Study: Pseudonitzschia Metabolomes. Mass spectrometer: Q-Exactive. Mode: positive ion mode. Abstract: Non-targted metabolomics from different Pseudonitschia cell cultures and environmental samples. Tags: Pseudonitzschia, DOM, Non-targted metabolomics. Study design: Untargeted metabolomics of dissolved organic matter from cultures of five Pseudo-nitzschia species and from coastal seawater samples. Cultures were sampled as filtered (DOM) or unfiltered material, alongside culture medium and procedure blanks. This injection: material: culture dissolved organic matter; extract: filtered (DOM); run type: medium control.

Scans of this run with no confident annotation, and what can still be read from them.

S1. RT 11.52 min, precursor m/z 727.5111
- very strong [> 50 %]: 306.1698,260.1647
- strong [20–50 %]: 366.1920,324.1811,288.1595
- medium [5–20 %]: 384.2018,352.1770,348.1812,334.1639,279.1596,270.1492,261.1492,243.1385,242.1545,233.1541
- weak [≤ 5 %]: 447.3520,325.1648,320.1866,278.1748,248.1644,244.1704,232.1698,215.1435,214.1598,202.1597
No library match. Tentative formulas, best first: C39H71N2O10+ 0.69. Assuming C39H71N2O10+: assigned ions: 384.2018 C19H30NO7+, 366.1920 C19H28NO6+, 352.1770 C18H26NO6+, 348.1812 C19H26NO5+, 324.1811 C17H26NO5+, 320.1866 C18H26NO4+, 306.1698 C17H24NO4+, 288.1595 C17H22NO3+, 279.1596 C16H23O4+, 270.1492 C17H20NO2+, 261.1492 C16H21O3+, 260.1647 C16H22NO2+, 243.1385 C16H19O2+, 242.1545 C16H20NO+, 233.1541 C15H21O2+.

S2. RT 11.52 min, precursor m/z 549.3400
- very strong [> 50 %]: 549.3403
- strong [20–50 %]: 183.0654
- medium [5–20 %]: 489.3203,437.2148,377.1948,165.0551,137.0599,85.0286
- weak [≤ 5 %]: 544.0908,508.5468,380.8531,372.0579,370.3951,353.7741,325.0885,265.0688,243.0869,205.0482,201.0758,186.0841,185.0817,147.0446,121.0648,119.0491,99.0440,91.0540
Tentative composition C29H50NaO8+. Another ion of the same compound would help confirm this.
Peak assignments: m/z 549.3403 C29H50NaO8+ precursor | m/z 489.3203 C27H46NaO6+ (C2H4O2 lost) | m/z 437.2148 C21H34NaO8+ | m/z 377.1948 C19H30NaO6+ | m/z 205.0482 C9H10NaO4+ | m/z 201.0758 C9H13O5+ | m/z 185.0817 C9H13O4+ | m/z 183.0654 C9H11O4+ | m/z 165.0551 C9H9O3+ | m/z 147.0446 C9H7O2+ | m/z 137.0599 C8H9O2+ | m/z 121.0648 C8H9O+ | m/z 119.0491 C8H7O+ | m/z 85.0286 C4H5O2+

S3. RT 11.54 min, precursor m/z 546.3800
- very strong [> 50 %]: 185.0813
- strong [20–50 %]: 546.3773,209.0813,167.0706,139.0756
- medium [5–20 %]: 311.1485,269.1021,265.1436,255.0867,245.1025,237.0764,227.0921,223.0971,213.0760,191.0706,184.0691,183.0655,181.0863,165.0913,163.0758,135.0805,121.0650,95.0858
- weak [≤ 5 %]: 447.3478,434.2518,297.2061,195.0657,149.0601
Tentative composition C32H52NO6+.
Peak assignments: m/z 546.3773 C32H52NO6+ precursor | m/z 447.3478 C28H47O4+ (C4H5NO2 lost) | m/z 311.1485 C16H23O6+ | m/z 297.2061 C17H29O4+ | m/z 269.1021 C13H17O6+ | m/z 265.1436 C15H21O4+ | m/z 255.0867 C12H15O6+ | m/z 245.1025 C11H17O6+ | m/z 237.0764 C12H13O5+ | m/z 227.0921 C11H15O5+ | m/z 223.0971 C12H15O4+ | m/z 213.0760 C10H13O5+ | m/z 209.0813 C11H13O4+ | m/z 195.0657 C10H11O4+ | m/z 191.0706 C11H11O3+ | m/z 185.0813 C9H13O4+ | m/z 183.0655 C9H11O4+ | m/z 181.0863 C10H13O3+ | m/z 167.0706 C9H11O3+ | m/z 165.0913 C10H13O2+ | m/z 163.0758 C10H11O2+ | m/z 149.0601 C9H9O2+ | m/z 139.0756 C8H11O2+ | m/z 135.0805 C9H11O+ | m/z 121.0650 C8H9O+ | m/z 95.0858 C7H11+

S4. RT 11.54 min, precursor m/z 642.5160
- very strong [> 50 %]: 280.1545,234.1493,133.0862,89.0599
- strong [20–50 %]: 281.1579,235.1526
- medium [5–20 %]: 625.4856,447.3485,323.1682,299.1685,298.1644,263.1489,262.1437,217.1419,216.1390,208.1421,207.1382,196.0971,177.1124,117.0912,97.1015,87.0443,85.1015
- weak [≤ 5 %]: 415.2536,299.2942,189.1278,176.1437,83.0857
Tentative composition C33H72NO10+.
Peak assignments: m/z 298.1644 C15H24NO5+ | m/z 280.1545 C15H22NO4+ | m/z 263.1489 C12H23O6+ | m/z 262.1437 C15H20NO3+ | m/z 234.1493 C14H20NO2+ | m/z 216.1390 C14H18NO+ | m/z 207.1382 C13H19O2+ | m/z 196.0971 C10H14NO3+ | m/z 177.1124 C8H17O4+ | m/z 133.0862 C6H13O3+ | m/z 117.0912 C6H13O2+ | m/z 97.1015 C7H13+ | m/z 89.0599 C4H9O2+ | m/z 87.0443 C4H7O2+ | m/z 85.1015 C6H13+

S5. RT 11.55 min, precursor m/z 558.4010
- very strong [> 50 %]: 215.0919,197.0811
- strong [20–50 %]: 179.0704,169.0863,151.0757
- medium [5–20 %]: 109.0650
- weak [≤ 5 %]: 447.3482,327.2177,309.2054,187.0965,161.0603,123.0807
C30H56NO8+; most likely C30H52O8 as [M+NH4]+. No structure assigned.
Peak assignments: m/z 215.0919 C10H15O5+ | m/z 197.0811 C10H13O4+ | m/z 187.0965 C9H15O4+ | m/z 179.0704 C10H11O3+ | m/z 169.0863 C9H13O3+ | m/z 151.0757 C9H11O2+ | m/z 109.0650 C7H9O+

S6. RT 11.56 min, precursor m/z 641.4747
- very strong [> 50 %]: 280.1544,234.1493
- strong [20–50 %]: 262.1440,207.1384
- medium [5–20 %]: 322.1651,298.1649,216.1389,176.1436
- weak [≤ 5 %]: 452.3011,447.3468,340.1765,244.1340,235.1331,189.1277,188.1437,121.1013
Tentative composition C35H65N2O8+.
Peak assignments: m/z 322.1651 C17H24NO5+ | m/z 298.1649 C15H24NO5+ | m/z 280.1544 C15H22NO4+ | m/z 262.1440 C15H20NO3+ | m/z 235.1331 C14H19O3+ | m/z 234.1493 C14H20NO2+ | m/z 216.1389 C14H18NO+ | m/z 207.1384 C13H19O2+ | m/z 189.1277 C13H17O+ | m/z 176.1436 C12H18N+

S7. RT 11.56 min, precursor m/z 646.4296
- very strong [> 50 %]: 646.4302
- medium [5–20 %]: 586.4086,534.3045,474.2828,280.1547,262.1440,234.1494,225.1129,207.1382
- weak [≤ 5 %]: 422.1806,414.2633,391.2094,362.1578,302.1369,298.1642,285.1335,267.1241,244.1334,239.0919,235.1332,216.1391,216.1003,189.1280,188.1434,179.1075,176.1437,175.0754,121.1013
C35H61NNaO8+; most likely C35H61NO8 as [M+Na]+. No structure assigned. This scan alone may not settle the call.
Peak assignments: m/z 646.4302 C35H61NNaO8+ precursor | m/z 586.4086 C33H57NNaO6+ (C2H4O2 lost) | m/z 534.3045 C27H45NNaO8+ | m/z 474.2828 C25H41NNaO6+ | m/z 414.2633 C23H37NNaO4+ | m/z 391.2094 C20H32NaO6+ | m/z 362.1578 C17H25NNaO6+ | m/z 302.1369 C15H21NNaO4+ | m/z 285.1335 C14H21O6+ | m/z 280.1547 C15H22NO4+ | m/z 267.1241 C14H19O5+ | m/z 262.1440 C15H20NO3+ | m/z 244.1334 C15H18NO2+ | m/z 239.0919 C12H15O5+ | m/z 235.1332 C14H19O3+ | m/z 234.1494 C14H20NO2+ | m/z 225.1129 C12H17O4+ | m/z 216.1391 C14H18NO+ | m/z 216.1003 C11H15NNaO2+ | m/z 207.1382 C13H19O2+ | m/z 189.1280 C13H17O+ | m/z 188.1434 C13H18N+ | m/z 179.1075 C11H15O2+ | m/z 176.1437 C12H18N+ | m/z 175.0754 C11H11O2+ | m/z 121.1013 C9H13+

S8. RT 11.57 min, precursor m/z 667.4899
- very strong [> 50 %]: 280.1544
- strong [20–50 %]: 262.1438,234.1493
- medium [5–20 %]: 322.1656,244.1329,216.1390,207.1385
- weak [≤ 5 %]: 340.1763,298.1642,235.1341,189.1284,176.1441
Tentative composition C37H67N2O8+.
Peak assignments: m/z 340.1763 C17H26NO6+ | m/z 322.1656 C17H24NO5+ | m/z 280.1544 C15H22NO4+ | m/z 262.1438 C15H20NO3+ | m/z 244.1329 C15H18NO2+ | m/z 234.1493 C14H20NO2+ | m/z 216.1390 C14H18NO+ | m/z 207.1385 C13H19O2+

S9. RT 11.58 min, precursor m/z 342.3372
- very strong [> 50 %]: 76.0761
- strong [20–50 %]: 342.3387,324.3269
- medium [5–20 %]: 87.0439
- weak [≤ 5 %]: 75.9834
[M+H]+ of C21H43NO2; a weak lead is N-(2-hydroxypropyl)octadecanamide, CCCCCCCCCCCCCCCCCC(=O)NCC(C)O or something close to it. Likely class: Fatty Acyls.
Peak assignments: m/z 342.3387 C21H44NO2+ precursor | m/z 324.3269 C21H42NO+ (H2O lost) | m/z 87.0439 C4H7O2+ | m/z 76.0761 C3H10NO+
Possible structures for C21H43NO2 [M+H]+ (probability): N-(2-hydroxypropyl)octadecanamide, CCCCCCCCCCCCCCCCCC(=O)NCC(C)O, p=0.57 | not listed, p=0.43

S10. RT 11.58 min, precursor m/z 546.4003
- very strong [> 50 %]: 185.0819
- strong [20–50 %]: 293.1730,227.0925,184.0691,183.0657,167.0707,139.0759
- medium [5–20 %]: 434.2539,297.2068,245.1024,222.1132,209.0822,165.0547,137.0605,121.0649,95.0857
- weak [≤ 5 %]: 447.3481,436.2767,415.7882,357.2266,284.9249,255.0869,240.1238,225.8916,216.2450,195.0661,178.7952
C29H56NO8+; most likely C29H52O8 as [M+NH4]+. No structure assigned. This scan alone may not settle the call.
Peak assignments: m/z 447.3481 C28H47O4+ (CH9NO4 lost) | m/z 357.2266 C19H33O6+ | m/z 297.2068 C17H29O4+ | m/z 255.0869 C12H15O6+ | m/z 245.1024 C11H17O6+ | m/z 240.1238 C12H18NO4+ | m/z 227.0925 C11H15O5+ | m/z 222.1132 C12H16NO3+ | m/z 195.0661 C10H11O4+ | m/z 185.0819 C9H13O4+ | m/z 183.0657 C9H11O4+ | m/z 167.0707 C9H11O3+ | m/z 165.0547 C9H9O3+ | m/z 139.0759 C8H11O2+ | m/z 137.0605 C8H9O2+ | m/z 121.0649 C8H9O+ | m/z 95.0857 C7H11+

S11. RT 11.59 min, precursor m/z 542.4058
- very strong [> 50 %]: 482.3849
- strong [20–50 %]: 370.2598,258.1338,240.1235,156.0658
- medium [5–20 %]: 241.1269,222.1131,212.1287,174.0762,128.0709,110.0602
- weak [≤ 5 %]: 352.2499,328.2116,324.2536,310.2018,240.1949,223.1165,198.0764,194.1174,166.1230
C30H56NO7+; most likely C30H55NO7 as [M+H]+. No structure assigned.
Peak assignments: m/z 482.3849 C28H52NO5+ (C2H4O2 lost) | m/z 370.2598 C20H36NO5+ | m/z 328.2116 C17H30NO5+ | m/z 258.1338 C12H20NO5+ | m/z 240.1235 C12H18NO4+ | m/z 222.1131 C12H16NO3+ | m/z 212.1287 C11H18NO3+ | m/z 198.0764 C9H12NO4+ | m/z 174.0762 C7H12NO4+ | m/z 156.0658 C7H10NO3+ | m/z 128.0709 C6H10NO2+ | m/z 110.0602 C6H8NO+

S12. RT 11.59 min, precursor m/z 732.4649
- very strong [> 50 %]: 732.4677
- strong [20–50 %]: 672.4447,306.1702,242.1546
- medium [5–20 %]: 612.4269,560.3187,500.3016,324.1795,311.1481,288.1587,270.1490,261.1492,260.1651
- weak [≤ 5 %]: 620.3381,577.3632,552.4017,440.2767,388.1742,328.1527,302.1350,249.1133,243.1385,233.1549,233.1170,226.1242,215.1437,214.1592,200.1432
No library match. Formula: undetermined. Neutral losses: C2H4O2 to 672.4447.

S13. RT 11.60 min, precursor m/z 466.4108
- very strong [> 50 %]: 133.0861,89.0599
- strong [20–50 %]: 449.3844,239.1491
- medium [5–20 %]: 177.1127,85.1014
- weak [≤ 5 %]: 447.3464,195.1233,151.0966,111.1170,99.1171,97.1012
[M+NH4]+ of C25H52O6; a weak lead is CCCCCCCCCCCCCCCOCCOCCOCCOCCOCCO or something close to it. Likely class: Organooxygen compounds.
Peak assignments: m/z 449.3844 C25H53O6+ (NH3 lost) | m/z 239.1491 C10H23O6+ | m/z 195.1233 C8H19O5+ | m/z 85.1014 C6H13+
Possible structures for C25H52O6 [M+NH4]+ (probability): CCCCCCCCCCCCCCCOCCOCCOCCOCCOCCO, p=0.54 | not listed, p=0.46

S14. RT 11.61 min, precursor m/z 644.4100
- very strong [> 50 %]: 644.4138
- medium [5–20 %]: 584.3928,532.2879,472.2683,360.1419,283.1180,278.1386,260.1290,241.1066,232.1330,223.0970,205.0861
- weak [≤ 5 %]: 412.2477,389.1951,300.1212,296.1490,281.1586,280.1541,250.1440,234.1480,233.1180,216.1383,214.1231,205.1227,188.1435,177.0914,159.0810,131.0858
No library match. Formula: undetermined. Low-mass fragments fit 131.0858 C10H11+.

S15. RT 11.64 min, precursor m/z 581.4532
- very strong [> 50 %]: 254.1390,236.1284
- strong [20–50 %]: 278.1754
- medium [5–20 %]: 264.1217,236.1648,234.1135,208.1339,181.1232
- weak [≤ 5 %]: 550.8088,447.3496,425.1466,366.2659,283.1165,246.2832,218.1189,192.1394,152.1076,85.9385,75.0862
Tentative composition C33H61N2O6+.
Peak assignments: m/z 278.1754 C16H24NO3+ | m/z 254.1390 C13H20NO4+ | m/z 236.1648 C14H22NO2+ | m/z 236.1284 C13H18NO3+ | m/z 234.1135 C13H16NO3+ | m/z 208.1339 C12H18NO2+ | m/z 181.1232 C11H17O2+

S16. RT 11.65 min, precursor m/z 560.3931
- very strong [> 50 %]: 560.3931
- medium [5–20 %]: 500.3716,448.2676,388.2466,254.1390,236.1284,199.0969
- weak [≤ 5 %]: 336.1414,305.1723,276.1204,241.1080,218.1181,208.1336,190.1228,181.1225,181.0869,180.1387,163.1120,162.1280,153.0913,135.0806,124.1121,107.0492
C31H55NNaO6+; most likely C31H55NO6 as [M+Na]+. No structure assigned. Another ion of the same compound would help confirm this.
Peak assignments: m/z 560.3931 C31H55NNaO6+ precursor | m/z 500.3716 C29H51NNaO4+ (C2H4O2 lost) | m/z 448.2676 C23H39NNaO6+ | m/z 388.2466 C21H35NNaO4+ | m/z 336.1414 C15H23NNaO6+ | m/z 305.1723 C16H26NaO4+ | m/z 276.1204 C13H19NNaO4+ | m/z 254.1390 C13H20NO4+ | m/z 241.1080 C12H17O5+ | m/z 236.1284 C13H18NO3+ | m/z 218.1181 C13H16NO2+ | m/z 208.1336 C12H18NO2+ | m/z 199.0969 C10H15O4+ | m/z 190.1228 C12H16NO+ | m/z 181.1225 C11H17O2+ | m/z 181.0869 C10H13O3+ | m/z 180.1387 C11H18NO+ | m/z 163.1120 C11H15O+ | m/z 162.1280 C11H16N+ | m/z 153.0913 C9H13O2+ | m/z 135.0806 C9H11O+ | m/z 124.1121 C8H14N+ | m/z 107.0492 C7H7O+

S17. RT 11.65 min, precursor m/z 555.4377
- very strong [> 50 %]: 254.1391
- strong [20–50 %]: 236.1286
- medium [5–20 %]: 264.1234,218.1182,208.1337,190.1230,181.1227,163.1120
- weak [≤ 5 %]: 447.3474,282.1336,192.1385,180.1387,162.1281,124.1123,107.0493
Tentative composition C31H59N2O6+.
Peak assignments: m/z 282.1336 C14H20NO5+ | m/z 264.1234 C14H18NO4+ | m/z 254.1391 C13H20NO4+ | m/z 236.1286 C13H18NO3+ | m/z 218.1182 C13H16NO2+ | m/z 208.1337 C12H18NO2+ | m/z 190.1230 C12H16NO+ | m/z 181.1227 C11H17O2+ | m/z 163.1120 C11H15O+ | m/z 162.1281 C11H16N+ | m/z 107.0493 C7H7O+

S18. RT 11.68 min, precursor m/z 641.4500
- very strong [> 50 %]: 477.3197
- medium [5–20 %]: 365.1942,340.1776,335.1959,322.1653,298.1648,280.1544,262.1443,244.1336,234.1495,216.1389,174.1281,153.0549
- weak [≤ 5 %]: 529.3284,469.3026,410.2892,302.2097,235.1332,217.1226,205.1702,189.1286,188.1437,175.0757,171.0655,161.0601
Tentative composition C36H62N2NaO6+. Another ion of the same compound would help confirm this.
Peak assignments: m/z 477.3197 C26H46NaO6+ | m/z 365.1942 C18H30NaO6+ | m/z 335.1959 C18H27N2O4+ | m/z 322.1653 C17H24NO5+ | m/z 302.2097 C17H29NNaO2+ | m/z 298.1648 C15H24NO5+ | m/z 280.1544 C15H22NO4+ | m/z 262.1443 C15H20NO3+ | m/z 244.1336 C15H18NO2+ | m/z 234.1495 C14H20NO2+ | m/z 216.1389 C14H18NO+ | m/z 174.1281 C12H16N+ | m/z 161.0601 C10H9O2+ | m/z 153.0549 C8H9O3+

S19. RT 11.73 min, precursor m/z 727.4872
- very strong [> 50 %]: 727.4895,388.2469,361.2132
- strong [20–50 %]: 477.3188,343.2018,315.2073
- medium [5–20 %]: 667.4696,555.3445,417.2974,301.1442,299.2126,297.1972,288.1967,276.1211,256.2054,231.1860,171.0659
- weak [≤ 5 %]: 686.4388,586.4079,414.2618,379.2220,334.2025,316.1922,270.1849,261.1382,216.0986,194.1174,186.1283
Tentative composition C40H68N2NaO8+. Another ion of the same compound would help confirm this.
Peak assignments: m/z 727.4895 C40H68N2NaO8+ precursor | m/z 667.4696 C40H63N2O6+ (H5NaO2 lost) | m/z 586.4079 C33H57NNaO6+ | m/z 388.2469 C21H35NNaO4+ | m/z 343.2018 C20H27N2O3+ | m/z 316.1922 C19H26NO3+ | m/z 315.2073 C19H27N2O2+ | m/z 301.1442 C18H21O4+ | m/z 299.2126 C19H27N2O+ | m/z 297.1972 C19H25N2O+ | m/z 288.1967 C18H26NO2+ | m/z 276.1211 C13H19NNaO4+ | m/z 270.1849 C18H24NO+ | m/z 261.1382 C18H17N2+ | m/z 256.2054 C18H26N+ | m/z 231.1860 C15H23N2+ | m/z 194.1174 C11H16NO2+ | m/z 171.0659 C8H11O4+
